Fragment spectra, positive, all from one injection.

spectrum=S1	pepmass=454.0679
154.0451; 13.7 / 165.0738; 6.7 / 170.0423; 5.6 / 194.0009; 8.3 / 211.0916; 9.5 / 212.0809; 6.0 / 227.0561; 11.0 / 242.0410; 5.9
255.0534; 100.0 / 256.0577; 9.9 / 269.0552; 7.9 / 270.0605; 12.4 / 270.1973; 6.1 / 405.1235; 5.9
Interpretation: Tentative composition C13H20N5O9S2+. Observed at 1.1 min.
Peaks:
  194.0009 = C7H4N3O2S+
  211.0916 = C6H15N2O6+
Ranked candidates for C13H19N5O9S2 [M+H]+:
  SQ 26, CC(NS(=O)(=O)O)C(NC(=O)C(=NOC(C)(C)C(=O)O)c1csc(N)n1)C(=O)O: 0.38
  other: 0.62

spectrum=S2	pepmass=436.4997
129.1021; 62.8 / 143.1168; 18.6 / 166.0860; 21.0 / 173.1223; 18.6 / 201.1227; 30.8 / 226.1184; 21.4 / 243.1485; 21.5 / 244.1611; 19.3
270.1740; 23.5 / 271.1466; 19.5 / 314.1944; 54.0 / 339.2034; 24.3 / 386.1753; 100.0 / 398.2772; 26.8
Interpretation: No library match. No formula scored well. Low-mass fragments fit 166.0860 C9H12NO2+, 129.1021 C6H13N2O+. Observed at 3.9 min.

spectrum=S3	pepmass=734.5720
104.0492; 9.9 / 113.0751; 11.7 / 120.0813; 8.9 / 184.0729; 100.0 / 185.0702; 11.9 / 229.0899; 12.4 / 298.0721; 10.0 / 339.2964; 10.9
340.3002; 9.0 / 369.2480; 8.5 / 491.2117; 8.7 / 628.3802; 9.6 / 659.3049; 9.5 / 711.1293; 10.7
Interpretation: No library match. No formula scored well. Low-mass fragments fit 104.0492 C7H6N+. Observed at 5.8 min.

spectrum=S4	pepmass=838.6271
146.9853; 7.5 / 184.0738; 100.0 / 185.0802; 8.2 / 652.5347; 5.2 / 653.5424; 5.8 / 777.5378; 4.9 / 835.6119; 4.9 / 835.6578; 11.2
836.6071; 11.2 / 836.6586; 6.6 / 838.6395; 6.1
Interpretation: Tentative composition C48H89NO8P+. Observed at 10.8 min.

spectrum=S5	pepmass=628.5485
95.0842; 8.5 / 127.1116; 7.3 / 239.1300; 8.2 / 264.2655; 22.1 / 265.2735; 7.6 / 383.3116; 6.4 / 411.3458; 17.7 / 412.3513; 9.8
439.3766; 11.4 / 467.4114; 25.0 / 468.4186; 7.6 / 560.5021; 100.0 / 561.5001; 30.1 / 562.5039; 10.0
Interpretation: Tentative composition C37H74NO6+. Class: Glycerolipids. Observed at 12.5 min.
Peaks:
  127.1116 = C8H15O+
  411.3458 = C25H47O4+
  439.3766 = C27H51O4+
  560.5021 = C36H66NO3+ loss of CH8O3

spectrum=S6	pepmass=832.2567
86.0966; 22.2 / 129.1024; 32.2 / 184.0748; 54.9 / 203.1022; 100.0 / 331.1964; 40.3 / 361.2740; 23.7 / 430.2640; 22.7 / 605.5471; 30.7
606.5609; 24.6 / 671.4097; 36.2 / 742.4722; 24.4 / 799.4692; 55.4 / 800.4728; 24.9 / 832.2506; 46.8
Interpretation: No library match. No formula scored well. Low-mass fragments fit 129.1024 C6H13N2O+, 86.0966 C5H12N+. Observed at 13.4 min.

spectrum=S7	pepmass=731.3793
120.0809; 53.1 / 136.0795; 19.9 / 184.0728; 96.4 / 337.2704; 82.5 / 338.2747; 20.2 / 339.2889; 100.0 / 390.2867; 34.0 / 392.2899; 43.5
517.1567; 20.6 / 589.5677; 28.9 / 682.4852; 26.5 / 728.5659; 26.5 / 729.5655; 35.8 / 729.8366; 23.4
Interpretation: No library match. No formula scored well. Low-mass fragments fit 120.0809 C8H10N+. Commonly read as 120.0809 (phenylalanine immonium), though other structures fit. Observed at 13.5 min.

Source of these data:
Organism or sample type: Homo sapiens
Acquired on: maXis
Preparation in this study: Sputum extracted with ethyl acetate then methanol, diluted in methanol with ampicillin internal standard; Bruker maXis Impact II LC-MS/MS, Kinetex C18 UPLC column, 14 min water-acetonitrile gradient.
Material: sputum
Clinical group: cystic fibrosis
Method: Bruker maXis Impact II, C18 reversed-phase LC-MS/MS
Extract: ethyl acetate and methanol
Title: Longitudinal CF Sputum Samples
